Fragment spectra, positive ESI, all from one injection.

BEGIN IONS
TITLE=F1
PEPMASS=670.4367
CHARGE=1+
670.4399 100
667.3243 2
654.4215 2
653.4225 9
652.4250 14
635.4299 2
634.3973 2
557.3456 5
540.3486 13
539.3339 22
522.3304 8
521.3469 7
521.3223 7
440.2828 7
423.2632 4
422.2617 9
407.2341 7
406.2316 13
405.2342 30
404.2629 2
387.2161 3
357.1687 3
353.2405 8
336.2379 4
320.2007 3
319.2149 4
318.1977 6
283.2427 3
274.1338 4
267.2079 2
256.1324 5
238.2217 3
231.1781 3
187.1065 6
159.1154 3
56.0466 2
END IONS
Best ion formula, uncertain: C33H60N5O9+. Confidence 0.58. Retention 2.4 min.
Peaks:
- 159.1154 = C12H15+
- 187.1065 = C8H15N2O3+
- 256.1324 = C16H18NO2+
- 283.2427 = C21H31+
- 318.1977 = C21H24N3+
- 320.2007 = C22H26NO+
- 407.2341 = C18H35N2O8+
- 521.3223 = C28H45N2O7+ loss of C5H15N3O2
- 539.3339 = C28H47N2O8+ loss of C5H13N3O
- 557.3456 = C28H49N2O9+ loss of C5H11N3
- 652.4250 = C33H58N5O8+ loss of H2O
- 670.4399 = C33H60N5O9+ precursor
Structure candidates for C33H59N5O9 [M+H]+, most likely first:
- Stephensiolide I, CCCCCCCCCCCC(=O)NC1C(=O)NC(CO)C(=O)NC(CO)C(=O)NC(C(C)C)C(=O)NC(C(C)CC)C(=O)OC1C 0.31
- CCCCCCCC1OC(=O)CN=C(O)C(C(C)O)N=C(O)C(CO)N=C(O)C(C(C)CC)N=C(O)C(CC(C)C)N(C)C(=O)C1C 0.10
- CCCCCCCCC1OC(=O)CN=C(O)C(C(C)O)N=C(O)C(CO)N=C(O)C(C(C)C)N=C(O)C(CC(C)C)N(C)C(=O)C1C 0.04
- other 0.55

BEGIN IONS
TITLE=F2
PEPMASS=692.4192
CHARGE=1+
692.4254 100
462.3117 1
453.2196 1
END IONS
Ion C33H59N5NaO9+, likely [M+Na]+ of C33H59N5O9; structure open. This scan alone may not settle the call. Confidence 0.91. Retention 2.4 min.
Structure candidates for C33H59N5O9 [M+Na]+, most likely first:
- Stephensiolide I, CCCCCCCCCCCC(=O)NC1C(=O)NC(CO)C(=O)NC(CO)C(=O)NC(C(C)C)C(=O)NC(C(C)CC)C(=O)OC1C 0.37
- other 0.63

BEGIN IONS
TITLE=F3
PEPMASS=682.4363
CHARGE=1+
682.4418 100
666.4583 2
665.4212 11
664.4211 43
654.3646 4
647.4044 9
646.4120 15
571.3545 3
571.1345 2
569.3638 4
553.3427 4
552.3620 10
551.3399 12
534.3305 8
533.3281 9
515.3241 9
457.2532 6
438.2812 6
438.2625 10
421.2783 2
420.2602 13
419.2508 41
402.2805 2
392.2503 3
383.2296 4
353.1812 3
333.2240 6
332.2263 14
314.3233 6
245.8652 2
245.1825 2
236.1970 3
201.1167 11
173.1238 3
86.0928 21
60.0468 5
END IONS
Best ion formula, uncertain: C34H60N5O9+. This scan alone may not settle the call. Confidence 0.79. Retention 2.4 min.
Peaks:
- 236.1970 = C10H26N3O3+
- 332.2263 = C14H30N5O4+
- 402.2805 = C21H40NO6+
- 438.2625 = C22H36N3O6+
- 457.2532 = C22H37N2O8+
- 533.3281 = C28H45N4O6+ loss of C6H15NO3
- 551.3399 = C28H47N4O7+ loss of C6H13NO2
- 571.3545 = C29H51N2O9+ loss of C5H9N3
- 646.4120 = C34H56N5O7+ loss of 2 H2O
- 647.4044 = C34H55N4O8+ loss of H2O + NH3
- 664.4211 = C34H58N5O8+ loss of H2O
- 682.4418 = C34H60N5O9+ precursor
Structure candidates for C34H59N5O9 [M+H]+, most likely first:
- Stephensiolide H, CCCCCCCC=CCCCC(=O)NC1C(=O)NC(CO)C(=O)NC(CO)C(=O)NC(C(C)C)C(=O)NC(C(C)CC)C(=O)OC1C 0.27
- other 0.73

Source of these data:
Organism or sample type: Antarctic bacteria
Acquired on: Agilent QTOF
Sample metadata: medium: YEME; treatment: sodium nitroprusside (SNP)
Dataset: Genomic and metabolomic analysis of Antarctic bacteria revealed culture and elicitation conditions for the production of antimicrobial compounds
